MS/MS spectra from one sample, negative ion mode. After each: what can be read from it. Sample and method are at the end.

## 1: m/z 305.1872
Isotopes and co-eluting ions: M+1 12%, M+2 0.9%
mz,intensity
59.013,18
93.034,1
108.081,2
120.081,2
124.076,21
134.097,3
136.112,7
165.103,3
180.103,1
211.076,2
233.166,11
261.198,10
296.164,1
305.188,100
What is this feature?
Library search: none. No formula scored well. Precursor loses CO2 to 261.198. Small ions: 136.112 C9H14N-, 120.081 C8H10N-. It comes off at 3.4 min.

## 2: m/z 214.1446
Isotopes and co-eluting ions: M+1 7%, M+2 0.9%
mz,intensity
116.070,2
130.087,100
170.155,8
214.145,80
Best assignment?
Ion formula probably C11H20NO3-. It comes off at 3.2 min.

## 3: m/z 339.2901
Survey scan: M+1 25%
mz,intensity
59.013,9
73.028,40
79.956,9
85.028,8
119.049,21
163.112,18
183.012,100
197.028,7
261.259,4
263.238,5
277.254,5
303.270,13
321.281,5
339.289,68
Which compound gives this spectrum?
Ion formula probably C21H39O3-. It comes off at 2.9 min.

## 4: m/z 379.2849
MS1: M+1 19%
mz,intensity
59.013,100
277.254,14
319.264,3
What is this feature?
Ion formula probably C23H39O4-. It comes off at 2.8 min.

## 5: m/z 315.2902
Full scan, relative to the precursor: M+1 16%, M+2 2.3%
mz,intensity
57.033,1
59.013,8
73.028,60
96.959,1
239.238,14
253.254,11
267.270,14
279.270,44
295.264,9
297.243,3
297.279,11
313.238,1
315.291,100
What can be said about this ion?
Likely formula C19H40O3 ([M-H]-, ion C19H39O3-). It comes off at 3.0 min.

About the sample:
Organism: Homo sapiens
Instrument: Thermo Q Exactive HF hybrid Orbitrap
Preparation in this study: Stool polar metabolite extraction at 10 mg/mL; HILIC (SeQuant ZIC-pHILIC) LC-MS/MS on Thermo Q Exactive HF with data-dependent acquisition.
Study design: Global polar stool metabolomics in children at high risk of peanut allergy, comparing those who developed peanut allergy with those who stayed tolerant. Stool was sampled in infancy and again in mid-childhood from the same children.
Clinical group: peanut allergic
Material: feces
This injection: chromatography: HILIC; SeQuant ZIC-pHILIC (150 x 2.1 mm,5um); allergic infant: Allergic 8 yrs
Dataset: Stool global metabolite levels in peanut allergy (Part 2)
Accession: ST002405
